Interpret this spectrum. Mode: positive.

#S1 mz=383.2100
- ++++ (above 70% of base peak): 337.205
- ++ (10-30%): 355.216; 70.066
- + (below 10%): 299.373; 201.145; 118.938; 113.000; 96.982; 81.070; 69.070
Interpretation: Mass differences fit CO to 355.216, CH2O2 to 337.205. Low-mass fragments fit 70.066 C4H8N+. Tentative formulas, best first: C20H32ClN2O3+ 0.18; C19H32N2O4P+ 0.09. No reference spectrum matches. Eluted at 6.4 min.
